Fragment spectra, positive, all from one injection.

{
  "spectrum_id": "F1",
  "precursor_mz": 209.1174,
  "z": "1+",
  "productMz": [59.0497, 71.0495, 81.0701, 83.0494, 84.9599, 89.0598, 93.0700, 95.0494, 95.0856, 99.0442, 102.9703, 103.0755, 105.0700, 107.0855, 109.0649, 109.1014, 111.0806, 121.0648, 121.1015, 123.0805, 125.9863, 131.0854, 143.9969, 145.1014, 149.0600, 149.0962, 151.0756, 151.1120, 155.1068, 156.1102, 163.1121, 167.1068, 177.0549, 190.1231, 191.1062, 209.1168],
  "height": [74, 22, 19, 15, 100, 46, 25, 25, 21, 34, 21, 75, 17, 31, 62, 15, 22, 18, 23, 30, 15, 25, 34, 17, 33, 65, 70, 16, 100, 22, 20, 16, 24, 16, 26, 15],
  "label": ["C3H7O+ (loss of C9H10O2)", "C4H7O+ (loss of C8H10O2)", "C6H9+ (loss of C6H8O3)", "C5H7O+ (loss of C7H10O2)", "", "", "C7H9+ (loss of C5H8O3)", "C6H7O+ (loss of C6H10O2)", "C7H11+ (loss of C5H6O3)", "C5H7O2+ (loss of C7H10O)", "", "C5H11O2+ (loss of C7H6O)", "C8H9+ (loss of C4H8O3)", "C8H11+ (loss of C4H6O3)", "C7H9O+ (loss of C5H8O2)", "C8H13+ (loss of C4H4O3)", "C7H11O+ (loss of C5H6O2)", "C8H9O+ (loss of C4H8O2)", "", "", "", "C10H11+ (loss of C2H6O3)", "", "C11H13+ (loss of CH2O2 + H2O)", "C9H9O2+ (loss of C3H8O)", "C10H13O+ (loss of C2H4O2)", "C9H11O2+ (loss of C3H6O)", "C10H15O+ (loss of C2H2O2)", "C9H15O2+ (loss of C3H2O)", "", "C11H15O+ (loss of CH2O2)", "C10H15O2+ (loss of C2H2O)", "", "", "C12H15O2+ (loss of H2O)", "C12H17O3+ precursor"]
}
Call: The ion is C12H17O3+. Estimated probability 1.00. Eluted at 1.4 min.

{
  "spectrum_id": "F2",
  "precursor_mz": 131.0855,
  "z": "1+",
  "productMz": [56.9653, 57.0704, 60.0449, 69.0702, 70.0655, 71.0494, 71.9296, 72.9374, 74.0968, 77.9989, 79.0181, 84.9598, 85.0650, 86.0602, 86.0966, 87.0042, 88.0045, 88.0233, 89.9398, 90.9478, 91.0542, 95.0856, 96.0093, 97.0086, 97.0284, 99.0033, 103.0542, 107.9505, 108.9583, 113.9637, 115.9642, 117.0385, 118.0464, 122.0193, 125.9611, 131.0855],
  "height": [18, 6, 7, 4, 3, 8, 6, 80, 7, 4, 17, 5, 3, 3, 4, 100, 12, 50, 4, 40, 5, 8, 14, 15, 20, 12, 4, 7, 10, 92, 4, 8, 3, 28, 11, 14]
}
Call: Ion formula probably C10H11+. This ion alone may not settle the call. Much of the strong signal is not assigned to this ion. Eluted at 1.3 min.

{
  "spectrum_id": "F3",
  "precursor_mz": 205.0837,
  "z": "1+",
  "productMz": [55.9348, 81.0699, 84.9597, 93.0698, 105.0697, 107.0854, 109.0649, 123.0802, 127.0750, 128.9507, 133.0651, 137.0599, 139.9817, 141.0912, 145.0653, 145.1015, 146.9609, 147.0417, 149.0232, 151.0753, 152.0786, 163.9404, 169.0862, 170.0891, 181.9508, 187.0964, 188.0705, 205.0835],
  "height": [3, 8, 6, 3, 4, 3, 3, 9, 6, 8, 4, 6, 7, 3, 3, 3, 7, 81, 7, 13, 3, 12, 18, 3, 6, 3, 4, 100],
  "label": ["", "C6H9+ (loss of C4H5NaO3)", "", "", "C8H9+ (loss of C2H5NaO3)", "", "", "", "C7H11O2+ (loss of C3H3NaO)", "", "C9H9O+ (loss of CH5NaO2)", "C8H9O2+ (loss of C2H5NaO)", "", "C8H13O2+ (loss of C2HNaO)", "", "", "", "C7H8NaO2+ (loss of C3H6O)", "", "C9H11O2+ (loss of CH3NaO)", "", "", "C9H13O3+ (loss of CHNa)", "", "", "", "", "C10H14NaO3+ precursor"]
}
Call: Ion formula probably C10H14NaO3+. Estimated probability 0.78. Eluted at 1.3 min.

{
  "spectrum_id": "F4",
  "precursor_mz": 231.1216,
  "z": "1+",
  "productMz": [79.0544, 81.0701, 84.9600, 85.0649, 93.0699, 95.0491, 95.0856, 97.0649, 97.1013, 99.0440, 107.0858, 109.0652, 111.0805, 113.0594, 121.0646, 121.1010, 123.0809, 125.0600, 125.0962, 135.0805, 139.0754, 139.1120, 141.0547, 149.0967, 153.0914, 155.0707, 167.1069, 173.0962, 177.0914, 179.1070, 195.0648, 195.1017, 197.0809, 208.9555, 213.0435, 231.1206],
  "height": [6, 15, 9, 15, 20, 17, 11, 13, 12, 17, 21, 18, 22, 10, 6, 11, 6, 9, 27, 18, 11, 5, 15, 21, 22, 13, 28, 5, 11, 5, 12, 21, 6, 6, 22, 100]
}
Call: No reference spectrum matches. No confident formula. Neutral losses: 2 H2O to 195.1017, CH2O2 + H2O to 167.1069, C6H10O4 to 85.0649. Small ions: 155.0707 C8H11O3+, 125.0600 C7H9O2+, 109.0652 C7H9O+, 107.0858 C8H11+, 97.1013 C7H13+, 95.0856 C7H11+, 93.0699 C7H9+, 81.0701 C6H9+, 79.0544 C6H7+. Eluted at 1.4 min.

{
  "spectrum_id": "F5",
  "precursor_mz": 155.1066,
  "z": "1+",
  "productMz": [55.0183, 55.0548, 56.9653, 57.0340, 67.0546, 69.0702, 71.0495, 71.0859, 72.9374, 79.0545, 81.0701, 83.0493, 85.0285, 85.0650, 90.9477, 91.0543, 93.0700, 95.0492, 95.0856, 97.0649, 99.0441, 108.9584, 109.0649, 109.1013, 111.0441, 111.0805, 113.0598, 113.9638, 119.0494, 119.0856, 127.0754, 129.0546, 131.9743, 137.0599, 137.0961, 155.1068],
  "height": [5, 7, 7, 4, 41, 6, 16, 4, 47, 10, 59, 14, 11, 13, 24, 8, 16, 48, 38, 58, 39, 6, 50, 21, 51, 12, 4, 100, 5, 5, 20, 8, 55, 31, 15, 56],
  "label": ["C3H3O+ (loss of C6H12O)", "C4H7+ (loss of C5H8O2)", "", "", "C5H7+ (loss of C4H8O2)", "C5H9+ (loss of C4H6O2)", "C4H7O+ (loss of C5H8O)", "", "", "C6H7+ (loss of C3H8O2)", "C6H9+ (loss of C3H6O2)", "C5H7O+ (loss of C4H8O)", "C4H5O2+ (loss of C5H10)", "C5H9O+ (loss of C4H6O)", "", "C7H7+ (loss of C2H8O2)", "C7H9+ (loss of C2H6O2)", "C6H7O+ (loss of C3H8O)", "C7H11+ (loss of C2H4O2)", "C6H9O+ (loss of C3H6O)", "C5H7O2+ (loss of C4H8)", "", "C7H9O+ (loss of C2H6O)", "C8H13+ (loss of CH2O2)", "C6H7O2+ (loss of C3H8)", "C7H11O+ (loss of C2H4O)", "", "", "", "C9H11+ (loss of 2 H2O)", "C7H11O2+ (loss of C2H4)", "", "", "", "C9H13O+ (loss of H2O)", "C9H15O2+ precursor"]
}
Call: C9H15O2+; most likely C9H14O2 as [M+H]+. No structure assigned. Estimated probability 0.90. Eluted at 1.3 min.

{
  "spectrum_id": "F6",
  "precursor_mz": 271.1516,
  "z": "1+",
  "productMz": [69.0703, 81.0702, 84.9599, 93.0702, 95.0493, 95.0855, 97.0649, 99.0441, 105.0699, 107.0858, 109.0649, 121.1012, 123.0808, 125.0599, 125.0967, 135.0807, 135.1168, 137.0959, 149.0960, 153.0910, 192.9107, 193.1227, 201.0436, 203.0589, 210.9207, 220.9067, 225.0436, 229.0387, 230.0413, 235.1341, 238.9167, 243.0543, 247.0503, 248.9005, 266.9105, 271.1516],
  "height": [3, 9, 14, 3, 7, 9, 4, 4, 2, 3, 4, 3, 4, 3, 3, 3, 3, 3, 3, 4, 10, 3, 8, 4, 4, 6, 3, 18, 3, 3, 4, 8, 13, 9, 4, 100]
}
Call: Ion formula probably C12H24NaO5+. Eluted at 1.3 min.

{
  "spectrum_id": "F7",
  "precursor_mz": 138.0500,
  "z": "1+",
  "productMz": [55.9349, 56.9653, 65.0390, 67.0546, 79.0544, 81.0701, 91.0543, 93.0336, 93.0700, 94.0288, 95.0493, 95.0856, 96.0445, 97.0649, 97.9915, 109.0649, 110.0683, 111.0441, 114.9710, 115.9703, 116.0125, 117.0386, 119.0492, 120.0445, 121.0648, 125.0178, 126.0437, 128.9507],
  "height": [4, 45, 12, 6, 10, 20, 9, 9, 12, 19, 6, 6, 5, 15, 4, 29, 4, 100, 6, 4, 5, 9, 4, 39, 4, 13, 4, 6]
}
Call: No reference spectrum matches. No confident formula. Small ions: 93.0700 C7H9+, 91.0543 C7H7+, 79.0544 C6H7+, 67.0546 C5H7+, 65.0390 C5H5+. Eluted at 1.2 min.

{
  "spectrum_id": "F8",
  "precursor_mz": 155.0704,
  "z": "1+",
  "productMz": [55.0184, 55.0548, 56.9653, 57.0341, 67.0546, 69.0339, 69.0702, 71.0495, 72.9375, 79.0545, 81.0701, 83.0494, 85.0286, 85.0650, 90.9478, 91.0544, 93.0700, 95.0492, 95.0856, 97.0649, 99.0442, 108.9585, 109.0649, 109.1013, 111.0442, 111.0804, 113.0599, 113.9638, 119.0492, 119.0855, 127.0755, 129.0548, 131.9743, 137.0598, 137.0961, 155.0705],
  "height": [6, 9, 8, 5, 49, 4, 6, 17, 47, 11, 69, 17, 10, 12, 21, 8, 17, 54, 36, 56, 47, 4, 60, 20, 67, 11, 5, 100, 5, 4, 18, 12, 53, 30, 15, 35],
  "label": ["C3H3O+ (loss of C5H8O2)", "C4H7+ (loss of C4H4O3)", "", "C3H5O+ (loss of C5H6O2)", "C5H7+ (loss of C3H4O3)", "C4H5O+ (loss of C4H6O2)", "C5H9+ (loss of C3H2O3)", "C4H7O+ (loss of C4H4O2)", "", "C6H7+ (loss of C2H4O3)", "C6H9+ (loss of C2H2O3)", "C5H7O+ (loss of C3H4O2)", "C4H5O2+ (loss of C4H6O)", "C5H9O+ (loss of C3H2O2)", "", "C7H7+ (loss of CH2O2 + H2O)", "C7H9+ (loss of CH2O3)", "C6H7O+ (loss of C2H4O2)", "", "C6H9O+ (loss of C2H2O2)", "C5H7O2+ (loss of C3H4O)", "", "C7H9O+ (loss of CH2O2)", "", "C6H7O2+ (loss of C2H4O)", "C7H11O+ (loss of CO2)", "C6H9O2+ (loss of C2H2O)", "", "C8H7O+ (loss of 2 H2O)", "", "C7H11O2+ (loss of CO)", "C6H9O3+ (loss of C2H2)", "", "C8H9O2+ (loss of H2O)", "", "C8H11O3+ precursor"]
}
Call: The ion is C8H11O3+. Estimated probability 1.00. Eluted at 1.4 min.

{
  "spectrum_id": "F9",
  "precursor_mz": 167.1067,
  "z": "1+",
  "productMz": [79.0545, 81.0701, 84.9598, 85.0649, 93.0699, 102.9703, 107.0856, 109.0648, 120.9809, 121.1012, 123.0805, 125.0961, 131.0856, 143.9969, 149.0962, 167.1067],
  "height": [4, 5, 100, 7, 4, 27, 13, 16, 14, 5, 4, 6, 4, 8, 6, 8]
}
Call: C10H15O2+; most likely C10H14O2 as [M+H]+. No structure assigned. Much of the strong signal is not assigned to this ion. Eluted at 1.3 min.

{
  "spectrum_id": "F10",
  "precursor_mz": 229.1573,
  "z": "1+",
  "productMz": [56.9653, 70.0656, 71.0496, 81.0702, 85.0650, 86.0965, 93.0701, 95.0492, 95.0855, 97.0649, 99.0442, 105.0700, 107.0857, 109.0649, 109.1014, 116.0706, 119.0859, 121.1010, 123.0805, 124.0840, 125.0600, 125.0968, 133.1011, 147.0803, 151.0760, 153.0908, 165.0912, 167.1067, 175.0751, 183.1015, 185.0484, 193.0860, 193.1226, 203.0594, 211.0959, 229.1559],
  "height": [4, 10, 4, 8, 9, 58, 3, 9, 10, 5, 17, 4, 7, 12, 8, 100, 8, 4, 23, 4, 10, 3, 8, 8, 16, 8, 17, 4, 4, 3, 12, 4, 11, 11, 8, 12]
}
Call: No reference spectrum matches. No confident formula. Small ions: 119.0859 C9H11+, 109.1014 C8H13+, 107.0857 C8H11+, 95.0855 C7H11+, 85.0650 C5H9O+, 81.0702 C6H9+. Eluted at 1.2 min.

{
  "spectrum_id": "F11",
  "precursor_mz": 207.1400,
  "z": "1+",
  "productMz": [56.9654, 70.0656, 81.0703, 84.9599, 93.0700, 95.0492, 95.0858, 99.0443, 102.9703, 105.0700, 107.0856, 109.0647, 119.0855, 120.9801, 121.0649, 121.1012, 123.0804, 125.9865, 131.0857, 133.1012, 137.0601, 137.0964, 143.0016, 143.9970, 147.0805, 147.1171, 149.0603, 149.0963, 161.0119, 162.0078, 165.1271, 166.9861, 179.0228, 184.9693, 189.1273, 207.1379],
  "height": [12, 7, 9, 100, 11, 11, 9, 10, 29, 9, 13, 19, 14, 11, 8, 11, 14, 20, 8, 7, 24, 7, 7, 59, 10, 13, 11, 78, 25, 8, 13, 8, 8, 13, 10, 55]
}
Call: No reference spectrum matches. No confident formula. Small ions: 147.1171 C11H15+, 137.0964 C9H13O+, 131.0857 C10H11+, 107.0856 C8H11+, 105.0700 C8H9+, 99.0443 C5H7O2+, 95.0858 C7H11+, 93.0700 C7H9+, 81.0703 C6H9+. Eluted at 1.4 min.

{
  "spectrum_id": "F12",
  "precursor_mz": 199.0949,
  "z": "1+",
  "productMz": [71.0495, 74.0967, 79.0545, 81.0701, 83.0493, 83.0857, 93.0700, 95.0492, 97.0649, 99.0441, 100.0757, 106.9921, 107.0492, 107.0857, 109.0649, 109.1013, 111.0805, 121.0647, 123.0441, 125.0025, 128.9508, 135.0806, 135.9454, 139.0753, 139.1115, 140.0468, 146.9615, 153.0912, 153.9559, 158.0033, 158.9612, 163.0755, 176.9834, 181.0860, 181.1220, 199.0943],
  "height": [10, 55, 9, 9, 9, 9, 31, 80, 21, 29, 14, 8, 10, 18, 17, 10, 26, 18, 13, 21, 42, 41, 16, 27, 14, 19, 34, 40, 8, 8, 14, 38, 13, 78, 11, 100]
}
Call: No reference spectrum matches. No confident formula. Small ions: 109.1013 C8H13+, 107.0857 C8H11+, 93.0700 C7H9+, 83.0857 C6H11+, 81.0701 C6H9+, 79.0545 C6H7+, 71.0495 C4H7O+. Eluted at 1.3 min.

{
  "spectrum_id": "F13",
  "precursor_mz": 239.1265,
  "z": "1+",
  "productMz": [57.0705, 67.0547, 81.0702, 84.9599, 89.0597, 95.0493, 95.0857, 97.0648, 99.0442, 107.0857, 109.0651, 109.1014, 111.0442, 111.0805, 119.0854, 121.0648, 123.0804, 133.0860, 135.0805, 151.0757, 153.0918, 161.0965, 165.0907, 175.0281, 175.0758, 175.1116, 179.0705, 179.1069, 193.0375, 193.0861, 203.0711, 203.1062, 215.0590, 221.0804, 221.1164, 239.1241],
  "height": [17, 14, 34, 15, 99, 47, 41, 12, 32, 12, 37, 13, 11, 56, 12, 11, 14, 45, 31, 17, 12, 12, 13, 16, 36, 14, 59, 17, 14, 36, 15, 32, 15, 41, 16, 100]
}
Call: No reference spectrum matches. Candidate ion formulas, none certain: C13H19O4+ 0.76. Top candidate: [M+H]+ of C13H18O4. Assuming C13H19O4+: fragments: 221.1164 C13H17O3+, 203.1062 C13H15O2+, 193.0861 C11H13O3+, 179.1069 C11H15O2+, 179.0705 C10H11O3+, 175.1116 C12H15O+, 175.0758 C11H11O2+, 165.0907 C10H13O2+, 161.0965 C11H13O+, 153.0918 C9H13O2+, 151.0757 C9H11O2+, 121.0648 C8H9O+, 119.0854 C9H11+, 111.0805 C7H11O+, 111.0442 C6H7O2+, 109.1014 C8H13+, 109.0651 C7H9O+, 107.0857 C8H11+, 99.0442 C5H7O2+, 97.0648 C6H9O+, 95.0857 C7H11+, 95.0493 C6H7O+, 89.0597 C4H9O2+, 81.0702 C6H9+, 67.0547 C5H7+, 57.0705 C4H9+. Neutral losses: H2O to 221.1164, 2 H2O to 203.1062, C2H6O to 193.0861, CH2O2 + H2O to 175.1116. Eluted at 1.2 min.

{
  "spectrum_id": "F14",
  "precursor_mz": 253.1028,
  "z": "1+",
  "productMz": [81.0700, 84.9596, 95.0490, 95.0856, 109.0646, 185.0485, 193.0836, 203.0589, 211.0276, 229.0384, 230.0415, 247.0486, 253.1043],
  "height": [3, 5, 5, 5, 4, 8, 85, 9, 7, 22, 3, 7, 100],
  "label": ["", "", "C6H7O+ (loss of C5H11NaO4)", "C7H11+ (loss of C4H7NaO5)", "C7H9O+ (loss of C4H9NaO4)", "", "C9H14NaO3+ (loss of C2H4O2)", "", "", "", "", "", "C11H18NaO5+ precursor"]
}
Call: C11H18NaO5+; most likely C11H18O5 as [M+Na]+. No structure assigned. This scan alone may not settle the call. Estimated probability 0.79. Eluted at 1.3 min.

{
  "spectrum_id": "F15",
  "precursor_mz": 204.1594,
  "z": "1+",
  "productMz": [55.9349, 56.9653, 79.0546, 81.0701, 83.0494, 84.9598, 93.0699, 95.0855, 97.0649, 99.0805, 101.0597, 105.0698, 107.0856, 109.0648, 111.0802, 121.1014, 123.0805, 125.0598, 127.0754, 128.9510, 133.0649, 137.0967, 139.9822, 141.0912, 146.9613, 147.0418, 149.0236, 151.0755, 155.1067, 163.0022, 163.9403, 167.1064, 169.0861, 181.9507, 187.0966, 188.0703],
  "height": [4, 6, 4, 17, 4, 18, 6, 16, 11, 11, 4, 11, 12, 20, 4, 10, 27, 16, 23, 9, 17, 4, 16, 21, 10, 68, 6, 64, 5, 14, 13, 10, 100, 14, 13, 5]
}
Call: C10H22NO3+; most likely C10H18O3 as [M+NH4]+. No structure assigned. Much of the strong signal is not assigned to this ion. Eluted at 1.3 min.

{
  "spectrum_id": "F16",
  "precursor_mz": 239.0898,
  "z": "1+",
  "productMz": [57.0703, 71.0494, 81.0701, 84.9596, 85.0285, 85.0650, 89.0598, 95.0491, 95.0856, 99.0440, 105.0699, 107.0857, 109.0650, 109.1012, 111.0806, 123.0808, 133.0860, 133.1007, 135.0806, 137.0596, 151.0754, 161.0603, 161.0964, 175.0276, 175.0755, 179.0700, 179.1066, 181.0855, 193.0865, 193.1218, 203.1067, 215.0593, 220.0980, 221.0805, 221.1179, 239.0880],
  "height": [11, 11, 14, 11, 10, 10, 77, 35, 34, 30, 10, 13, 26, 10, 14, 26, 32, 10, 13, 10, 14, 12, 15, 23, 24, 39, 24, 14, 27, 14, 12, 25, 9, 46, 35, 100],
  "label": ["C4H9+ (loss of C6H7NaO5)", "C4H7O+ (loss of C6H9NaO4)", "C6H9+ (loss of C4H7NaO5)", "", "C4H5O2+ (loss of C6H11NaO3)", "C5H9O+ (loss of C5H7NaO4)", "C4H9O2+ (loss of C6H7NaO3)", "C6H7O+ (loss of C4H9NaO4)", "C7H11+ (loss of C3H5NaO5)", "C5H7O2+ (loss of C5H9NaO3)", "C8H9+ (loss of C2H7NaO5)", "C8H11+ (loss of C2H5NaO5)", "C7H9O+ (loss of C3H7NaO4)", "C8H13+ (loss of C2H3NaO5)", "C7H11O+ (loss of C3H5NaO4)", "", "", "", "", "C8H9O2+ (loss of C2H7NaO3)", "C9H11O2+ (loss of CH5NaO3)", "C10H9O2+ (loss of H7NaO3)", "", "", "", "C10H11O3+ (loss of H5NaO2)", "", "C10H13O3+ (loss of H3NaO2)", "", "", "", "", "", "", "", "C10H16NaO5+ precursor"]
}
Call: C10H16NaO5+; most likely C10H16O5 as [M+Na]+. No structure assigned. This scan alone may not settle the call. Estimated probability 0.85. Eluted at 1.2 min.

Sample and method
Source: Homo sapiens
Mass spectrometer: Q Exactive
Study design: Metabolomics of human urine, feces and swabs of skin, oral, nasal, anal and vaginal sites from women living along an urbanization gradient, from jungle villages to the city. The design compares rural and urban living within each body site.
Extract: ethanol-water (9:1)
Method: C18 positive ESI, Q Exactive
Clinical group: healthy
Material: vagina
Title: Amerindians UrbanizationGradient
